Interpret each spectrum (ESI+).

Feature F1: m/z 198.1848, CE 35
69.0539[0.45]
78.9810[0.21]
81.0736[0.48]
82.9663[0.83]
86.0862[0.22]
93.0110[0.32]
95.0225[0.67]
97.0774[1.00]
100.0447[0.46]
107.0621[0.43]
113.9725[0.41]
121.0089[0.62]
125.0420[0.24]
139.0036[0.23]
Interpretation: Best ion formula, uncertain: C12H24NO+. A better scan would help confirm this. Some main peaks are unassigned, so the spectrum may be mixed. RT = 5109 s

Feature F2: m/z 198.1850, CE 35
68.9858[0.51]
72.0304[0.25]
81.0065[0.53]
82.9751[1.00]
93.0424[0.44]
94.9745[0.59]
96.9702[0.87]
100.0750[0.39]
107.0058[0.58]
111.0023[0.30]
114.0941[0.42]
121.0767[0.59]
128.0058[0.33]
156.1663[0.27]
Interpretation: Best ion formula, uncertain: C12H24NO+. Some main peaks are unassigned, so the spectrum may be mixed. RT = 5113 s

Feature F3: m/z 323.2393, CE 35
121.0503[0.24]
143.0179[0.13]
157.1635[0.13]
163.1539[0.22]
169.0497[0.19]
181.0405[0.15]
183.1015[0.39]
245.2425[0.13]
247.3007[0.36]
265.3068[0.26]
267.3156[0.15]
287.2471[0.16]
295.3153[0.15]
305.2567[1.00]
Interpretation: No formula scored well. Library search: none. RT = 5121 s

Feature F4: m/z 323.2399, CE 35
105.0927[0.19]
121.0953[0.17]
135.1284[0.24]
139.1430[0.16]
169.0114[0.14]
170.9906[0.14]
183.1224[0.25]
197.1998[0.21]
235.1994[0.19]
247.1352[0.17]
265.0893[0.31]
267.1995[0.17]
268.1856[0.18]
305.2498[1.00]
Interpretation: No formula scored well. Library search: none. RT = 5119 s

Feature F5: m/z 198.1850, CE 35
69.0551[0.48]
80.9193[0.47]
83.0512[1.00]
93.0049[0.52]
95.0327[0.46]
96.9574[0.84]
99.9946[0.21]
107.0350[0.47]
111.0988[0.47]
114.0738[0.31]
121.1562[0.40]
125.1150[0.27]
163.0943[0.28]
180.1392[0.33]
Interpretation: Best ion formula, uncertain: C12H24NO+. Some main peaks are unassigned, so the spectrum may be mixed. RT = 5135 s

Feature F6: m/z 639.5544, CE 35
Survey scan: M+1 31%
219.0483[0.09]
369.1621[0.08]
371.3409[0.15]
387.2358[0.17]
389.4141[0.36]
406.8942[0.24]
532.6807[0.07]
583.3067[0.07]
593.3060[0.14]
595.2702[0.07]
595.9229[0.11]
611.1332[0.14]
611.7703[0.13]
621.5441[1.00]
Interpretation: Best ion formula, uncertain: C39H75O6+. Estimated probability 0.85. RT = 5132 s.
Assigned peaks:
389.4141 C28H53+
621.5441 C39H73O5+ (loss of H2O)

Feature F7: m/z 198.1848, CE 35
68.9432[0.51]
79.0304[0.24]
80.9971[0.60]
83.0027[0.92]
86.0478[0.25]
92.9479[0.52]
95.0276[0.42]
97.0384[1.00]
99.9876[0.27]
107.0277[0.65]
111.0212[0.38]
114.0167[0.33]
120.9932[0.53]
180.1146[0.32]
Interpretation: No formula scored well. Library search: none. RT = 5085 s

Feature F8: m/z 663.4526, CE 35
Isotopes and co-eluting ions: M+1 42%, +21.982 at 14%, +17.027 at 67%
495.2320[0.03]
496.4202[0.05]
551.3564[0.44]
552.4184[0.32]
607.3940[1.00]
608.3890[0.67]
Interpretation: Best ion formula, uncertain: C42H64O4P+. RT = 5125 s

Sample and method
MS platform: LTQ-FT (Thermo Fisher Scientific)
Run details: a blank or control run
Project: LC-MS analysis of parsley
Accession: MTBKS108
